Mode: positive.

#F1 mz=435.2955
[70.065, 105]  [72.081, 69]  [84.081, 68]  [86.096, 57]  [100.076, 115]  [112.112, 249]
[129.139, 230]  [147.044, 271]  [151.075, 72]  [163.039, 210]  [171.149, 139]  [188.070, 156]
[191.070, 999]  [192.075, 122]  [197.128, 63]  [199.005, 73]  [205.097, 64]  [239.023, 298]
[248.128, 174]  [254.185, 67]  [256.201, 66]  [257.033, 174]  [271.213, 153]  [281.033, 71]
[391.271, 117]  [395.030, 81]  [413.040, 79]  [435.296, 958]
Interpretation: Best ion formula, uncertain: C23H39N4O4+. This scan alone may not settle the call. Estimated probability 0.69. RT = 1.1 min

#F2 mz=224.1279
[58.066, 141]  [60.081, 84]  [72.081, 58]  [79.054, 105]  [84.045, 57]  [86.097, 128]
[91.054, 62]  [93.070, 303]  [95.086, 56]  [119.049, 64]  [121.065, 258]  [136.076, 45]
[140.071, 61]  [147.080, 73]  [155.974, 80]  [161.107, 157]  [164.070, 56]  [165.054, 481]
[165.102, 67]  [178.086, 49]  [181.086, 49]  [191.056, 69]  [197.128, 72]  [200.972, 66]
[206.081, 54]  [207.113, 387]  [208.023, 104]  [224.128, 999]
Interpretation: Mass differences fit C2H6O to 178.086, C3H9N to 165.054, C5H7NO3 to 95.086. Best ion formula, uncertain: C12H18NO3+. This scan alone may not settle the call. Estimated probability 0.78. RT = 1.1 min

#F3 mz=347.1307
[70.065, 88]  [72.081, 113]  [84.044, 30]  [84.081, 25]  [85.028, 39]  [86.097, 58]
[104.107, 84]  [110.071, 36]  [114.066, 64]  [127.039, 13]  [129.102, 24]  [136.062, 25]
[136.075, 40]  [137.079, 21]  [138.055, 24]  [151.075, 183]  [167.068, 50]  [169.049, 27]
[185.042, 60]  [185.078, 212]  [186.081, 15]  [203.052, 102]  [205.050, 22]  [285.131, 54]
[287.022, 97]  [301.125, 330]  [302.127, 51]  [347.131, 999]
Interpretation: Mass differences fit CH2O2 to 301.125, C6H10O5 to 185.078, C6H12O6 to 167.068. By mass alone: 104.107 C5H14NO+, 86.097 C5H12N+, 85.028 C4H5O2+, 72.081 C4H10N+, 70.065 C4H8N+. Candidate ion formulas, none certain: C11H19N6O7+, score 0.25. RT = 1.1 min

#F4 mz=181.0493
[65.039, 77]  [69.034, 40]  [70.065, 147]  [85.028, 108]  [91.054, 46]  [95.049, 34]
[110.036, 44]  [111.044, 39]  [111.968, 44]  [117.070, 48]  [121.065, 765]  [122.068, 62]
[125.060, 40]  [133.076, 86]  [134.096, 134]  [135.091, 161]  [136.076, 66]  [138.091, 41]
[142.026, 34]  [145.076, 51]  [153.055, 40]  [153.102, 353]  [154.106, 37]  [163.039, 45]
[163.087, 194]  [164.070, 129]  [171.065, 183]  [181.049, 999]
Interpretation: By mass alone: 153.055 C8H9O3+, 91.054 C7H7+, 85.028 C4H5O2+, 69.034 C4H5O+, 65.039 C5H5+. RT = 1.1 min

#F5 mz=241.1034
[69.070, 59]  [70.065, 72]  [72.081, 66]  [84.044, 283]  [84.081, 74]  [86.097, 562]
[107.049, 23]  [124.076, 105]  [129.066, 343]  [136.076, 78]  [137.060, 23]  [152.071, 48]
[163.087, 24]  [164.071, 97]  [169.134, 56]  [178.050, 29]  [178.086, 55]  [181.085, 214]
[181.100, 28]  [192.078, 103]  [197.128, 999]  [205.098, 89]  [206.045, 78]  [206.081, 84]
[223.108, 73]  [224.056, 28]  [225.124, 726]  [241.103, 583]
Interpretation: By mass alone: 69.070 C5H9+. RT = 1.1 min

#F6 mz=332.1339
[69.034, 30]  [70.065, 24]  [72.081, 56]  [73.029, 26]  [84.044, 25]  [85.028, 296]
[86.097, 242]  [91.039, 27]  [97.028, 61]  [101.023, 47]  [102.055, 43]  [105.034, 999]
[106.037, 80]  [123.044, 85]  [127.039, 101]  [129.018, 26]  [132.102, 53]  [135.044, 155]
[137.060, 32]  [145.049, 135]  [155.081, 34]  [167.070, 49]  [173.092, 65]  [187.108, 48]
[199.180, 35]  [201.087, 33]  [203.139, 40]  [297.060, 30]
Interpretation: Assigned ions: 145.049 C6H9O4+, 135.044 C8H7O2+, 105.034 C7H5O+, 85.028 C4H5O2+. Best ion formula, uncertain: C14H22NO8+. Estimated probability 0.85. RT = 1.1 min

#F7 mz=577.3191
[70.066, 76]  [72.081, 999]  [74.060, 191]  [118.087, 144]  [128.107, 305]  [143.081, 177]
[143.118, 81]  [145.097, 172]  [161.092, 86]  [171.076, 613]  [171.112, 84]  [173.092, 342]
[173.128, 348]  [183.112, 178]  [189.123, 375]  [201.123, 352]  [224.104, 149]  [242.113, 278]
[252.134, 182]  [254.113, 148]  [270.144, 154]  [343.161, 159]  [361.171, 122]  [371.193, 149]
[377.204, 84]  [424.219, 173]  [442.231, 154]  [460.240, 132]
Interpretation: Tentatively CC(NC(=O)C(NC(=O)C(CO)NC(=O)C(NC(=O)C(N)C(C)C)C(C)O)C(C)O)C(=O)NC(C(=O)O)C(C)C or a related isomer (C24H44N6O10, [M+H]+). Class: Carboxylic acids and derivatives. This scan alone may not settle the call. Estimated probability 0.64. RT = 1.1 min.
Ranked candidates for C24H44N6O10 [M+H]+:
  CC(NC(=O)C(NC(=O)C(CO)NC(=O)C(NC(=O)C(N)C(C)C)C(C)O)C(C)O)C(=O)NC(C(=O)O)C(C)C 64%
  none of these 36%

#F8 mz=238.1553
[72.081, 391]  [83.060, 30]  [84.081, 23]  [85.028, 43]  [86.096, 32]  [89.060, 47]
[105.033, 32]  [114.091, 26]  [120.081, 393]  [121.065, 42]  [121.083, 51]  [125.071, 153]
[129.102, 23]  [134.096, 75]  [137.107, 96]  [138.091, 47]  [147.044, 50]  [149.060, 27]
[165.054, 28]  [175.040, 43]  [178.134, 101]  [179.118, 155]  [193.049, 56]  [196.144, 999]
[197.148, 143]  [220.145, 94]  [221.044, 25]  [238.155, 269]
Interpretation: Mass differences fit C2H2O to 196.144, C2H4O2 to 178.134. Ion C12H20N3O2+, likely [M+H]+ of C12H19N3O2; structure open. Estimated probability 0.78. RT = 1.1 min

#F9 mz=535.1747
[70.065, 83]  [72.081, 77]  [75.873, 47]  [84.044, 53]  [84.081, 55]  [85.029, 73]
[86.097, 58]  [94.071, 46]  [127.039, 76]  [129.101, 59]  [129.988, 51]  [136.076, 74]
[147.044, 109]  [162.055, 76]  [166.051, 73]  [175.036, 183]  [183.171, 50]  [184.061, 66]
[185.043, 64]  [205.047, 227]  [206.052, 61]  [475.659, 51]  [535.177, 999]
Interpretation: By mass alone: 136.076 C8H10NO+, 127.039 C6H7O3+, 85.029 C4H5O2+, 72.081 C4H10N+, 70.065 C4H8N+. RT = 1.1 min

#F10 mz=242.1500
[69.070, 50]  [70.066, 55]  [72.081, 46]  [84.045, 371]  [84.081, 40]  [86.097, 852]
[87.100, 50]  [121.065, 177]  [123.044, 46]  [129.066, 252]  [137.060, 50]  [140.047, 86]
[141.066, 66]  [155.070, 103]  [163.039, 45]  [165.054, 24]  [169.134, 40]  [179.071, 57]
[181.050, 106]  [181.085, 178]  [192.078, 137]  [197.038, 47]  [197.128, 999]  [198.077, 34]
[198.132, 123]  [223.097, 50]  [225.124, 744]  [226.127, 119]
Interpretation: Mass differences fit NH3 to 225.124, CH3NO to 197.128. Assigned ions: 225.124 C11H17N2O3+, 197.128 C10H17N2O2+, 86.097 C5H12N+. Tentatively CC(C)CC1NC(=O)C(CCC(N)=O)NC1=O or a related isomer (C11H19N3O3, [M+H]+). Class: Carboxylic acids and derivatives. Estimated probability 0.60. RT = 1.1 min.
Ranked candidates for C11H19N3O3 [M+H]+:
  CC(C)CC1NC(=O)C(CCC(N)=O)NC1=O 60%
  3-(5-butan-2-yl-3,6-dioxopiperazin-2-yl)propanamide, CCC(C)C1NC(=O)C(CCC(N)=O)NC1=O (in silico) 3%
  none of these 37%

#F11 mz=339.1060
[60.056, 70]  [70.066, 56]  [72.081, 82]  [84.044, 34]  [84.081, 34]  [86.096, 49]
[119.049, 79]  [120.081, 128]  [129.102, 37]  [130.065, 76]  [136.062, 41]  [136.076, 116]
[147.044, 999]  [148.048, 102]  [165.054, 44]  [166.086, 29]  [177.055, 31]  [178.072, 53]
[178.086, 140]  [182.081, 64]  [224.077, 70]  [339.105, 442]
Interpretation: By mass alone: 130.065 C9H8N+, 120.081 C8H10N+, 72.081 C4H10N+, 70.066 C4H8N+. Candidate ion formulas, none certain: C10H20N4O7P+, score 0.17. RT = 1.1 min

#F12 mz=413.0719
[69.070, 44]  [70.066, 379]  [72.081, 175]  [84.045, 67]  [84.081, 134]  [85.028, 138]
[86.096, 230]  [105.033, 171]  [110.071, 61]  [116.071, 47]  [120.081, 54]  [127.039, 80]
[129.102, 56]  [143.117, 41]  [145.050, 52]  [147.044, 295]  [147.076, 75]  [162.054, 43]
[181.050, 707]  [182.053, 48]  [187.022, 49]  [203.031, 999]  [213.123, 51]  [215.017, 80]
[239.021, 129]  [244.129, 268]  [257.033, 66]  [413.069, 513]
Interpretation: By mass alone: 86.096 C5H12N+, 85.028 C4H5O2+, 84.081 C5H10N+, 72.081 C4H10N+, 70.066 C4H8N+. Candidate ion formulas, none certain: C10H17N6O10S+, score 0.16. RT = 1.2 min

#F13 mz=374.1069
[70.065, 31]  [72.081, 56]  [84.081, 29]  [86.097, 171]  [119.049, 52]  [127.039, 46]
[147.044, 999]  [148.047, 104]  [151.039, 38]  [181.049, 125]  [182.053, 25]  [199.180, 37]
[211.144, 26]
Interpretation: Main product ions: 181.049 C9H9O4+, 147.044 C9H7O2+, 127.039 C6H7O3+, 119.049 C8H7O+. Best ion formula, uncertain: C15H20NO10+. Estimated probability 0.64. RT = 1.2 min

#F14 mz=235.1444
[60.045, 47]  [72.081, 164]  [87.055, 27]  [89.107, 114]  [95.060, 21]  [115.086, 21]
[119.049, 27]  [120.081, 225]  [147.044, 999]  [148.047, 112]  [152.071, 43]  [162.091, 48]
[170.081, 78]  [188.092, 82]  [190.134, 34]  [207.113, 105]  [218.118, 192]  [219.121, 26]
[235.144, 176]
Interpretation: Mass differences fit NH3 to 218.118, C2H4 to 207.113. Fragment formulas: 147.044 C9H7O2+, 120.081 C8H10N+. Likely Coumaroyl putrescin, NCCCCNC(=O)C=Cc1ccc(O)cc1 (C13H18N2O2, [M+H]+). Estimated probability 0.85. RT = 1.2 min.
Ranked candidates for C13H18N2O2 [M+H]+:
  Coumaroyl putrescin, NCCCCNC(=O)C=Cc1ccc(O)cc1 85%
  none of these 15%

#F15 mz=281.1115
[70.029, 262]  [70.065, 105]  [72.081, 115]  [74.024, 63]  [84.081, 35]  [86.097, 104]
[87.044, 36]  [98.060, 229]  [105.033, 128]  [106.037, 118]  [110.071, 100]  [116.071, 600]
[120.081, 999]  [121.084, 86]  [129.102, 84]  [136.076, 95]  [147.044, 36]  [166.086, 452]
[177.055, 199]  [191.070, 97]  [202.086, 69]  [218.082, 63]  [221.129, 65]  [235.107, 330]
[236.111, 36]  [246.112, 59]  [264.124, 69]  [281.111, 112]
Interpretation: Mass differences fit CH2O2 to 235.107. Assigned ions: 235.107 C12H15N2O3+, 166.086 C9H12NO2+, 120.081 C8H10N+, 116.071 C5H10NO2+, 98.060 C5H8NO+, 70.029 C3H4NO+. Tentatively Asp-Phe, NC(CC(=O)O)C(=O)NC(Cc1ccccc1)C(=O)O or a related isomer (C13H16N2O5, [M+H]+). Estimated probability 0.54. RT = 1.2 min.
Ranked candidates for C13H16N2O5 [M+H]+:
  Asp-Phe, NC(CC(=O)O)C(=O)NC(Cc1ccccc1)C(=O)O 54%
  none of these 46%

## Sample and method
Organism: Mus musculus
Mass spectrometer: Q Exactive
Study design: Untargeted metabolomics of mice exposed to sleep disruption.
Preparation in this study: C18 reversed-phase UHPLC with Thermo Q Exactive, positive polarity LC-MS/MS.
Treatment: sleep disruption (group not specified)
Strain: C57BL/6N
Method: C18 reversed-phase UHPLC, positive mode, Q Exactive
Title: ONR MouseStudy
Tags: Sleep disruption
